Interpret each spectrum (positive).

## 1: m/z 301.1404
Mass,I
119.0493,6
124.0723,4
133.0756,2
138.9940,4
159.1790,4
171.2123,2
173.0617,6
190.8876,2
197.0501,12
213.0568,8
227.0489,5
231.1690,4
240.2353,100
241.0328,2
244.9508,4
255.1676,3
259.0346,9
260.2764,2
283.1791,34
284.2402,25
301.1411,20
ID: Composition C16H22NaO4+; not identified further. This ion alone may not settle the call. Some main peaks are unassigned, so the spectrum may be mixed. Observed at 8.8 min.

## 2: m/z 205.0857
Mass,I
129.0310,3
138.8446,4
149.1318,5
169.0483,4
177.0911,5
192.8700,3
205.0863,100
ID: Ion formula probably C12H13O3+. Observed at 8.8 min.

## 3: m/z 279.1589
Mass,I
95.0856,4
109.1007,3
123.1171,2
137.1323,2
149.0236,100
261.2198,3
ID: [M+H]+ of C16H22O4; a weak lead is Dibutyl phthalate, CCCCOC(=O)c1ccccc1C(=O)OCCCC or something close to it. (p = 0.52). Observed at 8.9 min.
Ranked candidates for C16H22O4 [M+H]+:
  52% Dibutyl phthalate, CCCCOC(=O)c1ccccc1C(=O)OCCCC
  7% Diisobutyl phthalate, CC(C)COC(=O)c1ccccc1C(=O)OCC(C)C
  5% MEHP, CCCCC(CC)COC(=O)c1ccccc1C(=O)O
  36% not listed
Fragment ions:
  149.0236: C8H5O3+
  95.0856: C7H11+

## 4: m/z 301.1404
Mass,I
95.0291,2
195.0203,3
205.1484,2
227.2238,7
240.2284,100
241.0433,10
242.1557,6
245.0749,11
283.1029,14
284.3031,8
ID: Ion formula probably C16H22NaO4+. A better scan would help confirm this. Some main peaks are unassigned, so the spectrum may be mixed. Observed at 9.0 min.

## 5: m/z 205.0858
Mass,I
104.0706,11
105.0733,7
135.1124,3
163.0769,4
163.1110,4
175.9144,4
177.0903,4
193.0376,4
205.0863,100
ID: Composition C12H13O3+; not identified further. A better scan would help confirm this. Observed at 9.0 min.

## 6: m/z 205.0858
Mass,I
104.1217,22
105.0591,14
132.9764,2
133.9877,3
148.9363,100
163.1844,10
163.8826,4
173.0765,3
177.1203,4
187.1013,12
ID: Composition C12H13O3+; not identified further. A better scan would help confirm this. Some main peaks are unassigned, so the spectrum may be mixed. Observed at 9.0 min.

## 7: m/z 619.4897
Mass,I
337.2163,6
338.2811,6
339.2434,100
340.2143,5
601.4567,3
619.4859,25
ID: Ion formula probably C36H68NaO6+. A better scan would help confirm this. Some main peaks are unassigned, so the spectrum may be mixed. Observed at 9.0 min.

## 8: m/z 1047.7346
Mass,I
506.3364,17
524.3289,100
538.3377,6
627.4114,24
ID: Composition C52H109N2O14P2+; not identified further. A better scan would help confirm this. Some main peaks are unassigned, so the spectrum may be mixed. Observed at 9.1 min.

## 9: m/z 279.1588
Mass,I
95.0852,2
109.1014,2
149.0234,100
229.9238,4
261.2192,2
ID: [M+H]+ of C16H22O4; a weak lead is Dibutyl phthalate, CCCCOC(=O)c1ccccc1C(=O)OCCCC or something close to it. (p = 0.52). Observed at 9.1 min.
Ranked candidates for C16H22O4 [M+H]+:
  52% Dibutyl phthalate, CCCCOC(=O)c1ccccc1C(=O)OCCCC
  7% Diisobutyl phthalate, CC(C)COC(=O)c1ccccc1C(=O)OCC(C)C
  5% MEHP, CCCCC(CC)COC(=O)c1ccccc1C(=O)O
  36% not listed
Fragment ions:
  149.0234: C8H5O3+

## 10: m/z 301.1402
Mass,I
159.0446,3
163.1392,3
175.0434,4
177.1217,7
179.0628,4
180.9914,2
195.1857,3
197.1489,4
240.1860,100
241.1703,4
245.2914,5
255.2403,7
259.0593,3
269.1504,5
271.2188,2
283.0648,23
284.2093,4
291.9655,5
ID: Ion formula probably C16H22NaO4+. A better scan would help confirm this. Some main peaks are unassigned, so the spectrum may be mixed. Observed at 9.2 min.

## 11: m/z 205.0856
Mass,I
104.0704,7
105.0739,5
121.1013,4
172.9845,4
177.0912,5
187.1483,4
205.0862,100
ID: Ion formula probably C12H13O3+. A better scan would help confirm this. Observed at 9.2 min.

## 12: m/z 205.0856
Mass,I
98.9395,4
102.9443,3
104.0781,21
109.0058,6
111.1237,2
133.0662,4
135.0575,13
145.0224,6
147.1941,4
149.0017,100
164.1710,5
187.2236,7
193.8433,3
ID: Ion formula probably C12H13O3+. A better scan would help confirm this. Some main peaks are unassigned, so the spectrum may be mixed. Observed at 9.2 min.

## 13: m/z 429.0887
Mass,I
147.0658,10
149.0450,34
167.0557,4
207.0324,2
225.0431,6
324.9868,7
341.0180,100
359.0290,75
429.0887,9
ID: Likely siloxane background ion. (p = 0.95). Observed at 9.3 min.

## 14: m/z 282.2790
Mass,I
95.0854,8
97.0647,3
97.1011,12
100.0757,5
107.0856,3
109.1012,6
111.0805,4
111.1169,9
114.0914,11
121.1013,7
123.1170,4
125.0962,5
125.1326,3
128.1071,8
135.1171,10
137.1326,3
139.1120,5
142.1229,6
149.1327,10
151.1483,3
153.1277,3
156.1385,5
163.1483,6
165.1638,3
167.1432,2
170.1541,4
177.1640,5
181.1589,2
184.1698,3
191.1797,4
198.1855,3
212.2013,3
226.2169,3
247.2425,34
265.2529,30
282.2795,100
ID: A weak lead: FA 18:1 amide, C18H35NO, [M+H]+. (p = 0.50). Observed at 9.5 min.
Fragment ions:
  282.2795: C18H36NO+ precursor
  265.2529: C18H33O+ loss of NH3
  247.2425: C18H31+ loss of H2O + NH3
  226.2169: C14H28NO+ loss of C4H8
  212.2013: C13H26NO+ loss of C5H10
  198.1855: C12H24NO+ loss of C6H12
  184.1698: C11H22NO+ loss of C7H14
  181.1589: C12H21O+
  170.1541: C10H20NO+
  167.1432: C11H19O+
  165.1638: C12H21+
  156.1385: C9H18NO+
  153.1277: C10H17O+
  151.1483: C11H19+
  149.1327: C11H17+
  142.1229: C8H16NO+
  139.1120: C9H15O+
  137.1326: C10H17+
  135.1171: C10H15+
  128.1071: C7H14NO+
  125.1326: C9H17+
  125.0962: C8H13O+
  123.1170: C9H15+
  121.1013: C9H13+
  114.0914: C6H12NO+
  111.1169: C8H15+
  111.0805: C7H11O+
  109.1012: C8H13+
  107.0856: C8H11+
  100.0757: C5H10NO+
  97.1011: C7H13+
  97.0647: C6H9O+
  95.0854: C7H11+

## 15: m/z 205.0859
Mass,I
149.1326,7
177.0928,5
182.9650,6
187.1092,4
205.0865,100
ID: Ion formula probably C12H13O3+. A better scan would help confirm this. Observed at 9.5 min.

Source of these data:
Sample origin: Homo sapiens
Instrument: LTQ Velos ETD
Clinical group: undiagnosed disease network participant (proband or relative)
Material: blood plasma
Method: LC-MS/MS lipidomics, positive mode
Project: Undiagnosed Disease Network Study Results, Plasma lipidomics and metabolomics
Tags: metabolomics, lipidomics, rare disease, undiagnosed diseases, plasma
